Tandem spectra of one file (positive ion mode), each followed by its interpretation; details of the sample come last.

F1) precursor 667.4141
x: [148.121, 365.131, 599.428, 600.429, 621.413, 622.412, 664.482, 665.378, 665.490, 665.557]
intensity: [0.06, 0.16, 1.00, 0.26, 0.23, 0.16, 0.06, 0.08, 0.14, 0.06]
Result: Tentative composition C38H60NaO8+. This scan alone may not settle the call. RT = 9.8 min.
Peak assignments: 621.413: C37H58NaO6+ (loss of CH2O2)

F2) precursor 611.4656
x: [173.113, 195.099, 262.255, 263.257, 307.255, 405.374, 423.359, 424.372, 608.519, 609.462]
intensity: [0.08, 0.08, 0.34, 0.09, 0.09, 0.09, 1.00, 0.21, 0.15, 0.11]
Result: Tentative composition C39H63O5+. This scan alone may not settle the call. RT = 10.3 min

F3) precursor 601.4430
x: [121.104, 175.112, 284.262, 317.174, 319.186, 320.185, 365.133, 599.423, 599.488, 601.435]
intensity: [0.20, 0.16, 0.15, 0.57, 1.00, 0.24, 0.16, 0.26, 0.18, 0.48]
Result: Tentative composition C37H61O6+. This scan alone may not settle the call. Much of the strong signal is not assigned to this ion. RT = 10.4 min

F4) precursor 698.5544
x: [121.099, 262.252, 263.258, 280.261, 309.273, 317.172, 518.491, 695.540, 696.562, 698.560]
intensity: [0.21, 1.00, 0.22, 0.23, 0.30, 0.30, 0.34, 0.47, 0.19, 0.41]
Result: Probably HexCer 34:2;O2, C40H75NO8, as [M+H]+. RT = 10.4 min

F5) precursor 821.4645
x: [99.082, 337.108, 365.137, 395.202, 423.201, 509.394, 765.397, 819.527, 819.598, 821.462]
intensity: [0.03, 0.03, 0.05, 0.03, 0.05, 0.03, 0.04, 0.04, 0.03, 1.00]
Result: Tentative composition C42H70NaO14+. This scan alone may not settle the call. RT = 10.1 min.
Peak assignments: 337.108: C20H17O5+ | 395.202: C19H32NaO7+ | 423.201: C22H31O8+ | 509.394: C32H54NaO3+ | 821.462: C42H70NaO14+ (precursor)

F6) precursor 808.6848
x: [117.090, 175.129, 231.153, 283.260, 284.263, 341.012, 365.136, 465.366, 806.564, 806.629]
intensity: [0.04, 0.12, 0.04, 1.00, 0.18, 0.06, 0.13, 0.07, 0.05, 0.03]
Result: Tentative composition C45H94NO10+. Much of the strong signal is not assigned to this ion. RT = 10.1 min

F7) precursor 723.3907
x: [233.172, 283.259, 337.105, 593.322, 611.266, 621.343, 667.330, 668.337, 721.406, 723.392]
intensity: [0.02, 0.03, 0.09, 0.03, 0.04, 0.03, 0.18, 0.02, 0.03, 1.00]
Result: Mass differences fit C4H8 to 667.330. No confident formula. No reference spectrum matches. RT = 9.7 min

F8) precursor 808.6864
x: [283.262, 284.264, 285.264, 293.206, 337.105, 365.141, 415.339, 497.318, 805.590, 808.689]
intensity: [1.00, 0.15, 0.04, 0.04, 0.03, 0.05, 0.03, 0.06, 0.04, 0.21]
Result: Tentative composition C45H94NO10+. RT = 10.3 min.
Candidates for C45H90O10 [M+NH4]+, with the chance of each: CCCCCCCCCCCCCCCC(=O)OCCOCCOCCOCCOCCOCCOCCOCCOCCCCCCCCCCCCC (0.48) | other (0.52)
Peak assignments: 283.262: C18H35O2+ | 808.689: C45H94NO10+ (precursor)

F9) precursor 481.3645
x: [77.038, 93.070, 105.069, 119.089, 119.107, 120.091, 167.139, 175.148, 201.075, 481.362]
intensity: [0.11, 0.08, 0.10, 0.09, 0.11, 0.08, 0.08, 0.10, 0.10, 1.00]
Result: Tentative composition C30H50NaO3+. This ion alone may not settle the call. RT = 10.1 min

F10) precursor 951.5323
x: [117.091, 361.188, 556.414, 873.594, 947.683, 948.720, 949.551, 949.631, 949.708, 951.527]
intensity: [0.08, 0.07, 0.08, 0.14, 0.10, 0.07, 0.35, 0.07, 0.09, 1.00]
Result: By mass alone: 117.091 C6H13O2+. No confident formula. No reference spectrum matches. RT = 10.5 min

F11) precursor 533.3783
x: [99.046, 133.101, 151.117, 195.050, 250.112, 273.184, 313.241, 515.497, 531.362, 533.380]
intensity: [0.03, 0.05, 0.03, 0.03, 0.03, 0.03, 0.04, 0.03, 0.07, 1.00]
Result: Tentative composition C30H54NaO6+. This ion alone may not settle the call. RT = 9.9 min

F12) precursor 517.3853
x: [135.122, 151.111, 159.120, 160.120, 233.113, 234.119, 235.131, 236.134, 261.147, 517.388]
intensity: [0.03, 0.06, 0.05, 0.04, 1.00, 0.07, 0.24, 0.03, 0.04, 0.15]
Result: Ion C30H54NaO5+, likely [M+Na]+ of C30H54O5; structure open. RT = 10.3 min.
Peak assignments: 151.111: C10H15O+ | 233.113: C12H18NaO3+ | 235.131: C12H20NaO3+ | 517.388: C30H54NaO5+ (precursor)

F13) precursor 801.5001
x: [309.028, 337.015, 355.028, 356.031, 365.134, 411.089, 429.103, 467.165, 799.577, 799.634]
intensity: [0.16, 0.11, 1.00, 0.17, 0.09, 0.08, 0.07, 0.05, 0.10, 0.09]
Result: Tentative composition C42H73O14+. This scan alone may not settle the call. RT = 10.1 min.
Peak assignments: 309.028: C6H13O14+ | 355.028: C14H11O11+ | 411.089: C18H19O11+ | 429.103: C18H21O12+

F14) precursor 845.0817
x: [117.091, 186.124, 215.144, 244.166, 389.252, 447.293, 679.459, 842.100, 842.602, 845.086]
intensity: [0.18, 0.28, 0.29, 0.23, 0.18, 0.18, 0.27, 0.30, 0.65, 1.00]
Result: By mass alone: 117.091 C6H13O2+. No confident formula. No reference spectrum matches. RT = 10.1 min

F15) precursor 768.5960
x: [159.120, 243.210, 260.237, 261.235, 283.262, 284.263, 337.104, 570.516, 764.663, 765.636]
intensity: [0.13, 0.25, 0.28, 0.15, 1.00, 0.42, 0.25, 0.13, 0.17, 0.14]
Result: Tentative composition C44H82NO9+. This scan alone may not settle the call. RT = 10.1 min

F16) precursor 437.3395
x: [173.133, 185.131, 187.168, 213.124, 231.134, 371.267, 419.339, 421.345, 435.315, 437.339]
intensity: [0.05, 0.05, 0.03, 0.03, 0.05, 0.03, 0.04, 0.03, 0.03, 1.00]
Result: Tentative composition C30H45O2+. This scan alone may not settle the call. RT = 9.4 min

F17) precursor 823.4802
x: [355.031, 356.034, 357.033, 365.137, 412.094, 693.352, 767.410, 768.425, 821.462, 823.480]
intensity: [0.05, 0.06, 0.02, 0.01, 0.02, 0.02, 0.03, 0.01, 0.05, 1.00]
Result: Tentative composition C42H72NaO14+. This scan alone may not settle the call. RT = 10.1 min

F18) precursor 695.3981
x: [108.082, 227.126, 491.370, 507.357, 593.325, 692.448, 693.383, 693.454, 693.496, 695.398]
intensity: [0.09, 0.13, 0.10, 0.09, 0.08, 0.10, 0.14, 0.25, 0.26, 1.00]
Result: No confident formula. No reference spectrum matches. RT = 9.6 min

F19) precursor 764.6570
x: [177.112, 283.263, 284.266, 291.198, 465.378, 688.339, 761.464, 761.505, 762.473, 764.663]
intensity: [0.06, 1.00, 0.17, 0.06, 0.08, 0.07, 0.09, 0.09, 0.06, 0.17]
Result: Tentative composition C43H90NO9+. This scan alone may not settle the call. RT = 10.0 min.
Candidates for C43H86O9 [M+NH4]+, with the chance of each: CCCCCCCCCCCCCCCC(=O)OCCOCCOCCOCCOCCOCCOCCOCCCCCCCCCCCCC (0.34) | other (0.66)
Peak assignments: 283.263: C18H35O2+ | 465.378: C25H53O7+ | 764.663: C43H90NO9+ (precursor)

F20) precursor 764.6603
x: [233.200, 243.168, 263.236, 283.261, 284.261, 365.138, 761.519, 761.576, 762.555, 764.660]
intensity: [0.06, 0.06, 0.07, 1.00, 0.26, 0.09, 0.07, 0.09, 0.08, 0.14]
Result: Tentative composition C43H90NO9+. This scan alone may not settle the call. RT = 10.0 min.
Candidates for C43H86O9 [M+NH4]+, with the chance of each: CCCCCCCCCCCCCCCC(=O)OCCOCCOCCOCCOCCOCCOCCOCCCCCCCCCCCCC (0.34) | other (0.66)
Peak assignments: 263.236: C18H31O+ | 283.261: C18H35O2+ | 764.660: C43H90NO9+ (precursor)

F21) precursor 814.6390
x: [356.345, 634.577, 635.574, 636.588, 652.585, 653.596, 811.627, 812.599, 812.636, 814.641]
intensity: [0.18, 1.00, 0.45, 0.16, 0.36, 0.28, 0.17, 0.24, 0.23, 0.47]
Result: Probably HexCer 40:2;O4, C46H87NO10, as [M+H]+. RT = 10.6 min.
Peak assignments: 634.577: C40H76NO4+ | 635.574: C44H75O2+ | 636.588: C40H78NO4+ | 652.585: C40H78NO5+ | 814.641: C46H88NO10+ (precursor)

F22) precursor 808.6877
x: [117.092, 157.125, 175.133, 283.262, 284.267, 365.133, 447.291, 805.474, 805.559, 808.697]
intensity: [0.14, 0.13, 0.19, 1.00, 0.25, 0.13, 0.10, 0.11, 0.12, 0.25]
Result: Tentative composition C45H94NO10+. This scan alone may not settle the call. RT = 9.8 min

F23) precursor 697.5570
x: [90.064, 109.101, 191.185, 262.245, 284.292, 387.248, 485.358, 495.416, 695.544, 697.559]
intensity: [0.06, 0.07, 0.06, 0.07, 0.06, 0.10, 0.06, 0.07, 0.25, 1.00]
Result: By mass alone: 109.101 C8H13+. No confident formula. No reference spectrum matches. RT = 10.5 min

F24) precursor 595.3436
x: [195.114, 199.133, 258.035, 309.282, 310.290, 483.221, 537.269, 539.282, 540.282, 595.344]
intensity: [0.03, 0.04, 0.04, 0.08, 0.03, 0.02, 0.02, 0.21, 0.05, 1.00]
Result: Mass differences fit C4H8 to 539.282. No confident formula. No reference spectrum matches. RT = 9.3 min

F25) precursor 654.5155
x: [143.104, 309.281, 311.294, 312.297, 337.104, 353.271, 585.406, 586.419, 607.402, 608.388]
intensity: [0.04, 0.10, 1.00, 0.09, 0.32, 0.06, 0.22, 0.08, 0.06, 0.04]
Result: Tentative composition C34H72NO10+. This scan alone may not settle the call. RT = 9.4 min.
Candidates for C34H68O10 [M+NH4]+, with the chance of each: CCCCCCCCCCCCCCCCCC(=O)OCCOCCOCCOCCOCCOCCOCCOCCO (0.24) | other (0.76)
Peak assignments: 311.294: C20H39O2+

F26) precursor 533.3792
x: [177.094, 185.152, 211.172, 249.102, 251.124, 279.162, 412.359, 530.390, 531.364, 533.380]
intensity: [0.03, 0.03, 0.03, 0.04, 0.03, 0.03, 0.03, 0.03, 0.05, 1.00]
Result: Tentative composition C30H54NaO6+. This ion alone may not settle the call. RT = 10.0 min

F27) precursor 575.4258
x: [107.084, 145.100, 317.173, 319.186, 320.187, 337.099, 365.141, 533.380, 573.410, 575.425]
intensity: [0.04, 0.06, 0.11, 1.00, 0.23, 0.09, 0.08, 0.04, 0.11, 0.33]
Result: Tentative composition C33H60NaO6+. RT = 10.3 min.
Peak assignments: 319.186: C17H28NaO4+ | 575.425: C33H60NaO6+ (precursor)

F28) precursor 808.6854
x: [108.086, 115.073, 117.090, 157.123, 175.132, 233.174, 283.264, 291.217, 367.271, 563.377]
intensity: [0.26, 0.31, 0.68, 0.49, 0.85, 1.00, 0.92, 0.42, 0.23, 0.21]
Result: Tentative composition C45H94NO10+. This scan alone may not settle the call. RT = 9.9 min.
Peak assignments: 117.090: C6H13O2+ | 157.123: C9H17O2+ | 175.132: C9H19O3+ | 233.174: C12H25O4+ | 291.217: C15H31O5+ | 367.271: C21H37NO4+•

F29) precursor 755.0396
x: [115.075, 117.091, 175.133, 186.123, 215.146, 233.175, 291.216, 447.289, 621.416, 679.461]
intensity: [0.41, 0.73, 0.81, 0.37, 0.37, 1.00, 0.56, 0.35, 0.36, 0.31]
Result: By mass alone: 117.091 C6H13O2+, 115.075 C6H11O2+. No confident formula. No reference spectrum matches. RT = 9.4 min

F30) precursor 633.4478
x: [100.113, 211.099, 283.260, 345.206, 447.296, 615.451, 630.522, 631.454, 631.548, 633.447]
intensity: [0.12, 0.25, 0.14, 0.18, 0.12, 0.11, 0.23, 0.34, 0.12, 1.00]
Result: Tentative composition C39H62NaO5+. This ion alone may not settle the call. RT = 10.3 min

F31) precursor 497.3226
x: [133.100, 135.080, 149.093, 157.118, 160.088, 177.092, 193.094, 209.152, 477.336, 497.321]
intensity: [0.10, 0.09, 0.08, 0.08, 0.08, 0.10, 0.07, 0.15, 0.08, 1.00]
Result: Ion formula C29H46NaO5+; adduct and structure open. This ion alone may not settle the call. RT = 10.2 min

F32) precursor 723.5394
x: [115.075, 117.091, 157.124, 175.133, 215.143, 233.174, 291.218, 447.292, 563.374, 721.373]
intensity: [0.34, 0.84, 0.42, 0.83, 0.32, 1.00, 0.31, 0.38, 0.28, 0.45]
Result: By mass alone: 115.075 C6H11O2+. No confident formula. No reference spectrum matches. RT = 9.2 min

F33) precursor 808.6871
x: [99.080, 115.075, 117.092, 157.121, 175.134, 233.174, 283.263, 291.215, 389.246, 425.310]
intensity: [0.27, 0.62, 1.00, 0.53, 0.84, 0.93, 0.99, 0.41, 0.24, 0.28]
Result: Tentative composition C45H94NO10+. This scan alone may not settle the call. RT = 9.9 min.
Peak assignments: 99.080: C6H11O+ | 115.075: C6H11O2+ | 117.092: C6H13O2+ | 157.121: C9H17O2+ | 175.134: C12H17N+• | 233.174: C12H25O4+ | 283.263: C18H35O2+ | 291.215: C15H31O5+ | 425.310: C21H45O8+

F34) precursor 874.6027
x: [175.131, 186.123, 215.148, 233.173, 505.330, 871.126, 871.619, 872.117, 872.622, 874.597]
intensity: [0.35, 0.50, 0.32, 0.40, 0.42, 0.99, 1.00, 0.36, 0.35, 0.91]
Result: No confident formula. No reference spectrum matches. RT = 10.4 min

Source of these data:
Organism: Homo sapiens
MS platform: maXis
Study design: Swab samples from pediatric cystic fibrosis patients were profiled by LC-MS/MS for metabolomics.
Clinical group: pediatric cystic fibrosis
Method: maXis LC-MS/MS
Data set: Pediatric CF samples
